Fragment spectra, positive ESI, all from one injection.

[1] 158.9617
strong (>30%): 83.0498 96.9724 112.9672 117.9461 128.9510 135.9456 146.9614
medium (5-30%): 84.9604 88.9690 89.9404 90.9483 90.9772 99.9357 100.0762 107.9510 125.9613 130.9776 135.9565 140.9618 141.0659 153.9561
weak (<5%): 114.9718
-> Reads as inorganic or metal-containing ion. tR 0.3 min.

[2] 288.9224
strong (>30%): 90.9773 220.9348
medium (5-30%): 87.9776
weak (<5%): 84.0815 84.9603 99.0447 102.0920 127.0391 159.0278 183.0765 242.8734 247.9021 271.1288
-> Reads as inorganic or metal-containing ion. This scan alone may not settle the call. tR 0.4 min.

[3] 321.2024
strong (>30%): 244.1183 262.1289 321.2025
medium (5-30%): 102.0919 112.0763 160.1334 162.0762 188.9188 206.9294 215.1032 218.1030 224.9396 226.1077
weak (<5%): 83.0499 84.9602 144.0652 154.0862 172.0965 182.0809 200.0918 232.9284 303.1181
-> Neutral losses: C3H9N to 262.1289. Candidate ion formulas, none certain: C14H29N2O6+ (score 0.90, explains 64%). Top candidate: [M+H]+ of C14H28N2O6. If C14H29N2O6+: main product ions: 262.1289 C11H20NO6+, 244.1183 C11H18NO5+, 226.1077 C11H16NO4+, 218.1030 C9H16NO5+, 162.0762 C6H12NO4+, 160.1334 C8H18NO2+, 154.0862 C8H12NO2+, 144.0652 C6H10NO3+, 112.0763 C6H10NO+, 102.0919 C5H12NO+, 83.0499 C5H7O+. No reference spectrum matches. tR 0.3 min.

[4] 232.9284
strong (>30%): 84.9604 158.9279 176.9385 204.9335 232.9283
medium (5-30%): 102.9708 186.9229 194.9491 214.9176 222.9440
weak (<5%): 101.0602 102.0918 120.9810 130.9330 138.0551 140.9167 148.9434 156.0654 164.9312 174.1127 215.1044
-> Reads as inorganic or metal-containing ion. tR 0.3 min.

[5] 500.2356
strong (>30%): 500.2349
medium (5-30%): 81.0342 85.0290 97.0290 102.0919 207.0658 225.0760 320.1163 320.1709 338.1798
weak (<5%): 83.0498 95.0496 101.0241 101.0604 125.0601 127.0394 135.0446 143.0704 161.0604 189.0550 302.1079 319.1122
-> Fragments with one fitting formula: 127.0394 C6H7O3+, 102.0919 C5H12NO+, 101.0604 C5H9O2+, 101.0241 C4H5O3+, 97.0290 C5H5O2+, 95.0496 C6H7O+, 85.0290 C4H5O2+, 83.0498 C5H7O+, 81.0342 C5H5O+. Formula: undetermined. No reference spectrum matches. tR 0.4 min.

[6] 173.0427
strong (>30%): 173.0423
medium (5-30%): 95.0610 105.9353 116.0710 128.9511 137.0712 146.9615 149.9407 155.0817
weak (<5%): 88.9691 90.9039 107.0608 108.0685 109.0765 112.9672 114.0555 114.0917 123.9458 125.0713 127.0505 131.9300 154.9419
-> Fragments with one fitting formula: 127.0505 C5H7N2O2+. Formula: undetermined. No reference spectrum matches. tR 0.4 min.

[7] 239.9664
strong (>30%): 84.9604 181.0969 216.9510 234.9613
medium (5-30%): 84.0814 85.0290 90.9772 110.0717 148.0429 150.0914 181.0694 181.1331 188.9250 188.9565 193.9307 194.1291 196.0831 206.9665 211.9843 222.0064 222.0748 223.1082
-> Reads as inorganic or metal-containing ion. This scan alone may not settle the call. tR 0.4 min.

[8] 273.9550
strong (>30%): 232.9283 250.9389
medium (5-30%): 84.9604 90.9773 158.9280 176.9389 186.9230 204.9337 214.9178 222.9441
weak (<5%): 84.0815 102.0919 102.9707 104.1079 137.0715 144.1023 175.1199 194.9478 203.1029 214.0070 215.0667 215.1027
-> Reads as inorganic or metal-containing ion. tR 0.4 min.

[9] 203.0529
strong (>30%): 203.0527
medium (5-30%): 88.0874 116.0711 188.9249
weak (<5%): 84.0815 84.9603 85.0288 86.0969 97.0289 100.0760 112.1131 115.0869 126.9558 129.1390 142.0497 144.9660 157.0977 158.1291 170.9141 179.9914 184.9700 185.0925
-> Formula: undetermined. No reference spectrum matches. tR 0.5 min.

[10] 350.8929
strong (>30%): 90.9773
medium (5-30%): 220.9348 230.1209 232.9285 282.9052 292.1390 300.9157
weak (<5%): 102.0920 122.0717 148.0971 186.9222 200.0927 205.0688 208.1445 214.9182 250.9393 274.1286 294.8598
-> Reads as inorganic or metal-containing ion. tR 0.3 min.

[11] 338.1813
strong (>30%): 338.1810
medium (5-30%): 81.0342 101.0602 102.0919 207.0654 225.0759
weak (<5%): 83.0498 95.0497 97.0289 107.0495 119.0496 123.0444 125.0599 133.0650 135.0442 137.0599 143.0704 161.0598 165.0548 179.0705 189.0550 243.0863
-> Fragments with one fitting formula: 107.0495 C7H7O+, 102.0919 C5H12NO+, 101.0602 C5H9O2+, 97.0289 C5H5O2+, 95.0497 C6H7O+, 83.0498 C5H7O+, 81.0342 C5H5O+. Formula: undetermined. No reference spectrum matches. tR 0.4 min.

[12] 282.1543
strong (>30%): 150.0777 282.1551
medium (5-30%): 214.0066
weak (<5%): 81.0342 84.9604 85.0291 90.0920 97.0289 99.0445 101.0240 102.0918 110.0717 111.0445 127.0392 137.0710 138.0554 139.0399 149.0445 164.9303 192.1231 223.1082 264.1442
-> Fragments with one fitting formula: 102.0918 C5H12NO+, 97.0289 C5H5O2+. Formula: undetermined. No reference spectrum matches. tR 0.4 min.

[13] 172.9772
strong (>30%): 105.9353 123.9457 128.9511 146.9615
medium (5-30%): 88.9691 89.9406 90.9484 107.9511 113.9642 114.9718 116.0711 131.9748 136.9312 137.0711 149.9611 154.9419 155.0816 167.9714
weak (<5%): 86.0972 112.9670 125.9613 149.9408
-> Reads as inorganic or metal-containing ion. tR 0.5 min.

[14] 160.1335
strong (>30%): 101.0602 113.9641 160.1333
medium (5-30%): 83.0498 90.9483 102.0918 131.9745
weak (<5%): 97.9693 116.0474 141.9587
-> Tentative composition C8H18NO2+. tR 0.5 min.
Peak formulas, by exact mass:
- 83.0498 C5H7O+ loss of C3H11NO
- 101.0602 C5H9O2+ loss of C3H9N
- 102.0918 C5H12NO+ loss of C3H6O
- 160.1333 precursor
Chance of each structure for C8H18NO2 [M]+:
- 41% (2-hydroxy-4-oxopentyl)-trimethylazanium, CC(=O)CC(O)C[N+](C)(C)C
- 59% something else

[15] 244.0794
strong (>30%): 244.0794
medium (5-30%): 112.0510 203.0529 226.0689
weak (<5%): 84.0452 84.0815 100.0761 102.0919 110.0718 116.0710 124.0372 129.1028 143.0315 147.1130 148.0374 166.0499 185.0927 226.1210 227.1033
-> Ion C8H15NNaO6+, likely [M+Na]+ of C8H15NO6; structure open. Class: Organooxygen compounds. tR 0.4 min.
Peak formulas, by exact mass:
- 84.0815 C5H10N+
- 116.0710 C5H10NO2+
- 124.0372 C4H7NNaO2+
- 143.0315 C4H8NaO4+
- 203.0529 C6H12NaO6+ loss of C2H3N
- 226.0689 C8H13NNaO5+ loss of H2O
- 244.0794 precursor
Chance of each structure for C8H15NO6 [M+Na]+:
- 21% N-Acetyl-D-Mannosamine, CC(=O)NC(C=O)C(O)C(O)C(O)CO
- 11% N-acetylglucosamine, CC(=O)NC1C(O)OC(CO)C(O)C1O
- 68% something else

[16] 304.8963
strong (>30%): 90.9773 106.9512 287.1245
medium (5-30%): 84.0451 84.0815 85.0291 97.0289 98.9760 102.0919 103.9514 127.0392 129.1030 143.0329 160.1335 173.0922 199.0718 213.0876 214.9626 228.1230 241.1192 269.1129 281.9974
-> Reads as inorganic or metal-containing ion. This scan alone may not settle the call. tR 0.4 min.

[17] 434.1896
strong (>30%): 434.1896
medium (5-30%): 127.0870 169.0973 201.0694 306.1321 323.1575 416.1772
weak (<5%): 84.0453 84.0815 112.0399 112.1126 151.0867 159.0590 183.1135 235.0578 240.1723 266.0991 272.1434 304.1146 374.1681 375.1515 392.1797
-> Ion C17H32N5O4S2+, likely [M+H]+ of C17H31N5O4S2; structure open. This scan alone may not settle the call. tR 0.4 min.
Peak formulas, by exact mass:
- 84.0453 C4H6NO+
- 84.0815 C5H10N+
- 112.0399 C5H6NO2+
- 112.1126 C7H14N+
- 127.0870 C6H11N2O+
- 151.0867 C8H11N2O+
- 159.0590 C6H11N2OS+
- 169.0973 C8H13N2O2+
- 183.1135 C9H15N2O2+
- 201.0694 C8H13N2O2S+
- 240.1723 C12H22N3O2+
- 266.0991 C9H20N3O2S2+
- 272.1434 C12H22N3O2S+
- 304.1146 C12H22N3O2S2+
- 306.1321 C12H24N3O2S2+
- 323.1575 C12H27N4O2S2+
- 374.1681 C15H28N5O2S2+ loss of C2H4O2
- 392.1797 C15H30N5O3S2+ loss of C2H2O
- 434.1896 precursor

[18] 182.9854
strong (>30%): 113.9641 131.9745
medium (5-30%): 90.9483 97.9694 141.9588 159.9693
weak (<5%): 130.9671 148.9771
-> Reads as inorganic or metal-containing ion. tR 0.3 min.

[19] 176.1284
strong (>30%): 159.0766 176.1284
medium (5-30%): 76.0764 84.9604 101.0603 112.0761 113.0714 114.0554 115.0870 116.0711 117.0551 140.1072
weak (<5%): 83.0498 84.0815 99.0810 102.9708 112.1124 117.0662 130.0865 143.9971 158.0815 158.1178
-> Ion C8H18NO3+, likely [M+H]+ of C8H17NO3; structure open. tR 0.4 min.

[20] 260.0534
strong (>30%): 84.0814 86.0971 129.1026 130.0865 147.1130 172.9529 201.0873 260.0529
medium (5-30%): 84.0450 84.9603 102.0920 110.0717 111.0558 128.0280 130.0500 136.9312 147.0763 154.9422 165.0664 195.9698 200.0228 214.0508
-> Tentative composition C6H15NO8P+. This spectrum alone may not be enough to confirm it. tR 0.4 min.

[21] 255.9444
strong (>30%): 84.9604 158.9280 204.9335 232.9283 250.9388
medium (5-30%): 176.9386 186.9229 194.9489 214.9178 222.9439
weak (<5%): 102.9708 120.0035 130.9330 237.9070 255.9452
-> Reads as inorganic or metal-containing ion. tR 0.3 min.

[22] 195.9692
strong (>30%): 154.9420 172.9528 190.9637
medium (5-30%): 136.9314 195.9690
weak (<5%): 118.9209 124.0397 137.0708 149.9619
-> Reads as inorganic or metal-containing ion. tR 0.5 min.

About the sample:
Sample origin: Mus musculus
Instrument: Q Exactive
Study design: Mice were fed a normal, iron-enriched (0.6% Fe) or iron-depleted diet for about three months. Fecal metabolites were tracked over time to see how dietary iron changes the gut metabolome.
Sample: extract: methanol-water (4:1); material: feces; treatment: iron-enriched diet (0.6% Fe); method: C18 reverse phase, positive ESI, Q Exactive; time: day 75; health: healthy
Project: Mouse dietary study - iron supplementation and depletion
